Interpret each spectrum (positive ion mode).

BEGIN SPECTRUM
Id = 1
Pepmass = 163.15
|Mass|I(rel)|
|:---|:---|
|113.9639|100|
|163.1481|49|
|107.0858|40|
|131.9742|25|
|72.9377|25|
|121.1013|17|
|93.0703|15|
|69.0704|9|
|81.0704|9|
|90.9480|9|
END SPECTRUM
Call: Low-mass fragments fit 107.0858 C8H11+, 93.0703 C7H9+, 81.0704 C6H9+, 69.0704 C5H9+. No confident formula. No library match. It comes off at 432 s.

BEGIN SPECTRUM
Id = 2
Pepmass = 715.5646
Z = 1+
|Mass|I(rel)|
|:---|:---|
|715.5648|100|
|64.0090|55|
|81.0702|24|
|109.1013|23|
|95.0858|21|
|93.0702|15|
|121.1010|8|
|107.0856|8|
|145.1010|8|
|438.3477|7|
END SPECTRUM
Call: Low-mass fragments fit 145.1010 C11H13+, 109.1013 C8H13+, 107.0856 C8H11+, 95.0858 C7H11+, 93.0702 C7H9+, 81.0702 C6H9+. No confident formula. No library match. It comes off at 491 s.

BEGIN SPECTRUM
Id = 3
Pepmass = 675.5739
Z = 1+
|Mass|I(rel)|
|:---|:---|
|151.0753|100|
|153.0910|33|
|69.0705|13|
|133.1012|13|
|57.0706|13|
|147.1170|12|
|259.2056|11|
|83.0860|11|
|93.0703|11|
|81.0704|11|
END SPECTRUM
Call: Low-mass fragments fit 147.1170 C11H15+, 133.1012 C10H13+, 93.0703 C7H9+, 83.0860 C6H11+, 81.0704 C6H9+, 69.0705 C5H9+. No confident formula. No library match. It comes off at 492 s.

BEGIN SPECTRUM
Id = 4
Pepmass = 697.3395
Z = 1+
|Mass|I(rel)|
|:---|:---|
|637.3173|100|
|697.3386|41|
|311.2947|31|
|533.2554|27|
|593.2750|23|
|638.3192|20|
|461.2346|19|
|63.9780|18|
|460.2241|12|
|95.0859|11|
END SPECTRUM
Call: Low-mass fragments fit 95.0859 C7H11+. No confident formula. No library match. It comes off at 507 s.

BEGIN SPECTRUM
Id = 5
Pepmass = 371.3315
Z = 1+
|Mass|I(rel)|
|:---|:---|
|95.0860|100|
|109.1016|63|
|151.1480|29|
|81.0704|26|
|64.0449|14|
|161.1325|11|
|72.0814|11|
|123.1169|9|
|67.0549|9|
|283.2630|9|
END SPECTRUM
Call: Low-mass fragments fit 161.1325 C12H17+, 151.1480 C11H19+, 123.1169 C9H15+, 109.1016 C8H13+, 95.0860 C7H11+, 81.0704 C6H9+, 72.0814 C4H10N+, 67.0549 C5H7+. No confident formula. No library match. It comes off at 512 s.

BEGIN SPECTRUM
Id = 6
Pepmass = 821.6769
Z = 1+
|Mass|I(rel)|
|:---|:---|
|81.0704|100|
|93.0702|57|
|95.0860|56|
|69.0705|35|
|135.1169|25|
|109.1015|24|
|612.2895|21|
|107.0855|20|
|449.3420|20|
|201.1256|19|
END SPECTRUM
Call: Low-mass fragments fit 135.1169 C10H15+, 109.1015 C8H13+, 107.0855 C8H11+, 95.0860 C7H11+, 93.0702 C7H9+, 81.0704 C6H9+. No confident formula. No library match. It comes off at 519 s.

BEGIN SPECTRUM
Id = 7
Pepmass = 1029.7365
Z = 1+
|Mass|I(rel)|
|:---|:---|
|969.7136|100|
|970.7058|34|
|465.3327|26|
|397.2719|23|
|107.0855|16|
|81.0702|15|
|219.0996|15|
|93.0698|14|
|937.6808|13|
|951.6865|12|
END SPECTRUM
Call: Low-mass fragments fit 107.0855 C8H11+, 93.0698 C7H9+, 81.0702 C6H9+. No confident formula. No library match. It comes off at 523 s.

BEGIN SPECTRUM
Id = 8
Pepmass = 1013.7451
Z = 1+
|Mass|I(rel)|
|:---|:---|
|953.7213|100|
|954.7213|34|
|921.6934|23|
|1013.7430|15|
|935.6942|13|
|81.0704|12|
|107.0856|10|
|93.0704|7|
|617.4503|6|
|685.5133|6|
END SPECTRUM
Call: Low-mass fragments fit 107.0856 C8H11+, 93.0704 C7H9+, 81.0704 C6H9+. No confident formula. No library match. It comes off at 526 s.

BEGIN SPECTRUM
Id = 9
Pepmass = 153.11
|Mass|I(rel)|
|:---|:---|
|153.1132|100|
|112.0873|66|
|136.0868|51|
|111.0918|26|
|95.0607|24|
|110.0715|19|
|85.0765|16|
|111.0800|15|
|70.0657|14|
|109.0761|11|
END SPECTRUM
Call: Low-mass fragments fit 85.0765 C4H9N2+, 70.0657 C4H8N+. Possible markers: 70.0657 (proline immonium). No confident formula. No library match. It comes off at 533 s.

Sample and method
Organism or sample type: Euphorbiaceae
Instrument: Q-Exactive Plus
Preparation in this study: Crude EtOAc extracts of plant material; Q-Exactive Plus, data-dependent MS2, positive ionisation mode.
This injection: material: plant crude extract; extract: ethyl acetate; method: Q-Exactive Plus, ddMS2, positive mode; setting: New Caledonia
Project: New Caledonian Euphorbiaceae part1
